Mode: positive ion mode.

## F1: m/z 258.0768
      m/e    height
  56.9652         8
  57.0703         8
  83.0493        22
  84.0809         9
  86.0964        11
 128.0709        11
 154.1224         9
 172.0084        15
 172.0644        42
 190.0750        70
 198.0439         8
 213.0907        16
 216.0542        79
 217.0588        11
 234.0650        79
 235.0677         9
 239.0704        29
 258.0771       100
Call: Low-mass fragments fit 83.0493 C5H7O+, 57.0703 C4H9+. tR 62 s.

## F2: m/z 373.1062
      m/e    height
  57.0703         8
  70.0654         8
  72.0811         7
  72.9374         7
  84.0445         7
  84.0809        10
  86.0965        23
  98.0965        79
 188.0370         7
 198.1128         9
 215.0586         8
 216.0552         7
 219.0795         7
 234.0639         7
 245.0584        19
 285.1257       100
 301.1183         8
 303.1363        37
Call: Low-mass fragments fit 98.0965 C6H12N+, 86.0965 C5H12N+, 84.0809 C5H10N+, 84.0445 C4H6NO+, 72.0811 C4H10N+, 70.0654 C4H8N+, 57.0703 C4H9+. Commonly read as 86.0965 (leucine or isoleucine immonium), though other structures fit. tR 62 s.

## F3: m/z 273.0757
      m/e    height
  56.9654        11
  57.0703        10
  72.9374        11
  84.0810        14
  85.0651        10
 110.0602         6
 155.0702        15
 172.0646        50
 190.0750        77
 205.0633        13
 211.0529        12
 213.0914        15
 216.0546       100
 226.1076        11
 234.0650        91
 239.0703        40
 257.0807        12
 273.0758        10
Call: Low-mass fragments fit 110.0602 C6H8NO+, 85.0651 C5H9O+, 84.0810 C5H10N+, 57.0703 C4H9+. tR 62 s.

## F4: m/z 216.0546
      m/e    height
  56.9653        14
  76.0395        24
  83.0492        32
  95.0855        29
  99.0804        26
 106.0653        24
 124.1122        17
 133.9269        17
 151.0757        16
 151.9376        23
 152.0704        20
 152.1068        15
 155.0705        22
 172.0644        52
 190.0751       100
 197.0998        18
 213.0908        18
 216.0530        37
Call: Neutral losses: CO2 to 172.0644. Low-mass fragments fit 155.0705 C8H11O3+, 106.0653 C7H8N+, 99.0804 C6H11O+, 83.0492 C5H7O+, 76.0395 C2H6NO2+. tR 64 s.

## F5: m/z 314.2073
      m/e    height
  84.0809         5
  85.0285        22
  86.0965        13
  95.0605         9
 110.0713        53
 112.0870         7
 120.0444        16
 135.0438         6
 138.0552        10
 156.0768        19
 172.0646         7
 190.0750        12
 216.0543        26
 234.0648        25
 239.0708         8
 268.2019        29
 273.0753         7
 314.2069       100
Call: Ion formula probably C15H28N3O4+. tR 64 s.
Annotated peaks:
  m/z 314.2069 precursor
  m/z 268.2019 C14H26N3O2+
  m/z 156.0768 C6H10N3O2+
  m/z 138.0552 C7H8NO2+
  m/z 135.0438 C8H7O2+
  m/z 120.0444 C7H6NO+
  m/z 112.0870 C5H10N3+
  m/z 110.0713 C5H8N3+
  m/z 95.0605 C5H7N2+
  m/z 86.0965 C5H12N+
  m/z 85.0285 C4H5O2+
  m/z 84.0809 C5H10N+

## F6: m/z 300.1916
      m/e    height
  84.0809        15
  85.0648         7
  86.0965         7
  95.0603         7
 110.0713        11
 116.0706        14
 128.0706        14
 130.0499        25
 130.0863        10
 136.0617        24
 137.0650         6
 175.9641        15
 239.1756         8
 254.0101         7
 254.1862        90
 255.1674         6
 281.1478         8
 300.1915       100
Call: Ion formula probably C14H26N3O4+. tR 64 s.
Annotated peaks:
  m/z 300.1915 precursor
  m/z 254.1862 C13H24N3O2+
  m/z 239.1756 C13H23N2O2+
  m/z 130.0863 C6H12NO2+
  m/z 130.0499 C5H8NO3+
  m/z 128.0706 C6H10NO2+
  m/z 116.0706 C5H10NO2+
  m/z 110.0713 C5H8N3+
  m/z 95.0603 C5H7N2+
  m/z 86.0965 C5H12N+
  m/z 85.0648 C5H9O+
  m/z 84.0809 C5H10N+

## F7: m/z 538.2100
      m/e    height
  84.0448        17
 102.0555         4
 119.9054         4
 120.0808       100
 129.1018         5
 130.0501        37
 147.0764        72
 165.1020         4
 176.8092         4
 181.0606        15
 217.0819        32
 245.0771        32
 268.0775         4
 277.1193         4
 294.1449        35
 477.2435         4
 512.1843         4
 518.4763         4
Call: Low-mass fragments fit 147.0764 C5H11N2O3+, 130.0501 C5H8NO3+, 120.0808 C8H10N+, 84.0448 C4H6NO+. Commonly read as 120.0808 (phenylalanine immonium), 84.0448 (glutamate or glutamine fragment), though other structures fit. tR 64 s.

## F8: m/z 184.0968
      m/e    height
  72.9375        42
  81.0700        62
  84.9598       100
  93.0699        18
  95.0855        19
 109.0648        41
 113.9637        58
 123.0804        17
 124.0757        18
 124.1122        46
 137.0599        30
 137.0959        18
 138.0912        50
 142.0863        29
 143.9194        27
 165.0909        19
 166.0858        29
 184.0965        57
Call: Ion formula probably C9H14NO3+. Possibly formed in the source. tR 66 s.
Annotated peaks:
  m/z 184.0965 precursor
  m/z 166.0858 C9H12NO2+
  m/z 142.0863 C7H12NO2+
  m/z 138.0912 C8H12NO+
  m/z 137.0599 C8H9O2+
  m/z 124.0757 C7H10NO+
  m/z 123.0804 C8H11O+
  m/z 109.0648 C7H9O+
  m/z 95.0855 C7H11+
  m/z 93.0699 C7H9+
  m/z 81.0700 C6H9+

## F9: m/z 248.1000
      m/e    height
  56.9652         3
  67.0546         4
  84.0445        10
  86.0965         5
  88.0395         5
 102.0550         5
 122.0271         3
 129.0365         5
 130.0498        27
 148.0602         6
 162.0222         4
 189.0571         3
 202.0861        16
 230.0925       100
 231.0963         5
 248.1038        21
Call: Low-mass fragments fit 130.0498 C5H8NO3+, 102.0550 C4H8NO2+, 86.0965 C5H12N+, 84.0445 C4H6NO+. tR 66 s.

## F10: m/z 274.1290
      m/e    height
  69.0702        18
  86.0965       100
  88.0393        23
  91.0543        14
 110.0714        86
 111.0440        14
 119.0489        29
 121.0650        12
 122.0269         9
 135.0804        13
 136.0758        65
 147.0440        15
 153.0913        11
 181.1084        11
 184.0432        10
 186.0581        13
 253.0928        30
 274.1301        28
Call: Low-mass fragments fit 136.0758 C8H10NO+, 135.0804 C9H11O+, 121.0650 C8H9O+, 111.0440 C6H7O2+, 110.0714 C5H8N3+, 91.0543 C7H7+, 88.0393 C3H6NO2+, 86.0965 C5H12N+, 69.0702 C5H9+. Commonly read as 136.0758 (tyrosine immonium), 110.0714 (histidine immonium), 86.0965 (leucine or isoleucine immonium), though other structures fit. tR 67 s.

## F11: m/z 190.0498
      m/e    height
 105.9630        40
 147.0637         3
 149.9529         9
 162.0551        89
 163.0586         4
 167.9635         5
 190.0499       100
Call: [M+H]+ of C10H7NO3; best candidate, uncertain: Kynurenic acid, O=C(O)c1cc(=O)c2ccccc2[nH]1. tR 68 s.
Chance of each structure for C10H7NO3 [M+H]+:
  Kynurenic acid, O=C(O)c1cc(=O)c2ccccc2[nH]1, p=0.51
  8-hydroxy-2-quinolinecarboxylic acid, O=C(O)c1ccc2cccc(O)c2n1, p=0.07
  none of these, p=0.42
Annotated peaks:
  m/z 190.0499 precursor
  m/z 162.0551 C9H8NO2+

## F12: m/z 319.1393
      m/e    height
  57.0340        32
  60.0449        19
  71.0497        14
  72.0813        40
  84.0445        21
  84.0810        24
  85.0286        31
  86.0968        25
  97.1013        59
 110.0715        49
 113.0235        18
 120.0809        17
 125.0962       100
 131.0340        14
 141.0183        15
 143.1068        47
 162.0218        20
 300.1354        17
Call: Neutral losses: C6H8O6 to 143.1068. Low-mass fragments fit 143.1068 C8H15O2+, 131.0340 C5H7O4+, 125.0962 C8H13O+, 120.0809 C8H10N+, 113.0235 C5H5O3+, 110.0715 C5H8N3+, 97.1013 C7H13+, 86.0968 C5H12N+, 85.0286 C4H5O2+, 84.0810 C5H10N+, 84.0445 C4H6NO+, 72.0813 C4H10N+, 71.0497 C4H7O+, 60.0449 C2H6NO+, 57.0340 C3H5O+. Commonly read as 120.0809 (phenylalanine immonium), 110.0715 (histidine immonium), 86.0968 (leucine or isoleucine immonium), though other structures fit. tR 68 s.

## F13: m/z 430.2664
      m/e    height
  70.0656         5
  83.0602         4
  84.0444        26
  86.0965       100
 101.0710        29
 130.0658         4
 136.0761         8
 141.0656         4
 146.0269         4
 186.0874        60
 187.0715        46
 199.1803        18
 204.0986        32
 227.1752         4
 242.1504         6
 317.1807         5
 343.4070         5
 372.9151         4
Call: Ion formula probably C19H36N5O6+. This ion alone may not settle the call. tR 69 s.
Annotated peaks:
  m/z 317.1807 C13H25N4O5+
  m/z 242.1504 C11H20N3O3+
  m/z 204.0986 C7H14N3O4+
  m/z 199.1803 C11H23N2O+
  m/z 187.0715 C7H11N2O4+
  m/z 186.0874 C7H12N3O3+
  m/z 136.0761 C8H10NO+
  m/z 101.0710 C4H9N2O+
  m/z 86.0965 C5H12N+
  m/z 84.0444 C4H6NO+
  m/z 70.0656 C4H8N+

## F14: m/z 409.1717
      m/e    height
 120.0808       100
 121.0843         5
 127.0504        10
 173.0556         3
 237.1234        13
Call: Low-mass fragments fit 127.0504 C5H7N2O2+, 120.0808 C8H10N+. Commonly read as 120.0808 (phenylalanine immonium), though other structures fit. Tentative formulas, best first: C18H25N4O7+ (score 0.38, explains 97%). tR 69 s.

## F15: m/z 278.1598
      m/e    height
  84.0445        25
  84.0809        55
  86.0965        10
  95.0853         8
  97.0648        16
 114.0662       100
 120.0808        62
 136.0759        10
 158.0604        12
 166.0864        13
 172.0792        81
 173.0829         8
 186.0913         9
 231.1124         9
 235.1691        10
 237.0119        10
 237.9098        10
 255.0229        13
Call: Low-mass fragments fit 114.0662 C4H8N3O+, 97.0648 C6H9O+, 95.0853 C7H11+, 86.0965 C5H12N+, 84.0809 C5H10N+, 84.0445 C4H6NO+. Commonly read as 84.0809 (lysine or pipecolate immonium), 84.0445 (glutamate or glutamine fragment), though other structures fit. tR 69 s.

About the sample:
Source: Mus musculus
MS platform: Q Exactive
Study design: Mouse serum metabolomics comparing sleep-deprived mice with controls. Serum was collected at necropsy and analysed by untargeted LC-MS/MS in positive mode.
Extract: methanol-water (4:1)
Material: serum
Method: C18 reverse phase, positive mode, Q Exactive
Treatment: sleep deprivation
Strain: C57BL/6N
Study: ONR Primary - plasma
Tags: sleep, GNPS, plasma, metabolomics
